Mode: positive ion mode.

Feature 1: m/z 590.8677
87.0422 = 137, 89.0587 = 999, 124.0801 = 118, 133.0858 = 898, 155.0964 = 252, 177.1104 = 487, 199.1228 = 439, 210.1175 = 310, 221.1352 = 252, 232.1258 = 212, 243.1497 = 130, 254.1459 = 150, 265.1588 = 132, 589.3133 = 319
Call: Fragments with one fitting formula: 133.0858 C6H13O3+, 89.0587 C4H9O2+. Often a marker: 133.0858 (polyethylene glycol unit), 89.0587 (polyethylene glycol unit); isomers are possible. No confident formula. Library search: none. It comes off at 3.7 min.

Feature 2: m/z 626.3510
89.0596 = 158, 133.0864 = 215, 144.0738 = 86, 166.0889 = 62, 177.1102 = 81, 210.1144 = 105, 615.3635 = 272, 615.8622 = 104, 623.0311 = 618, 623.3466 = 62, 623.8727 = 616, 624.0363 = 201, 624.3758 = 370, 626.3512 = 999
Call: Ion formula probably C30H53NNaO11+. Another ion of the same compound would help confirm this. Much of the strong signal is not assigned to this ion. It comes off at 3.7 min.

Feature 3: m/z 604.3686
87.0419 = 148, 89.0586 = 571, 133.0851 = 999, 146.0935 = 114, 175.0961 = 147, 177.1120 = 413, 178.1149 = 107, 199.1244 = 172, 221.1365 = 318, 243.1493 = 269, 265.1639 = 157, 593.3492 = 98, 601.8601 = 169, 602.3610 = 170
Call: Ion formula probably C30H54NO11+. A better scan would help confirm this. It comes off at 3.7 min.
Peaks:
m/z 89.0586 C4H9O2+
m/z 133.0851 C6H13O3+
m/z 175.0961 C8H15O4+
m/z 177.1120 C8H17O4+
m/z 221.1365 C10H21O5+
m/z 265.1639 C12H25O6+

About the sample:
Species: Homo sapiens
MS platform: maXis
Study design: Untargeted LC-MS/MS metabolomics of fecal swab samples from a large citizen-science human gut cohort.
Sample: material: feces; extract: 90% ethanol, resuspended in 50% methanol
Dataset: AmericanGut3K dataset
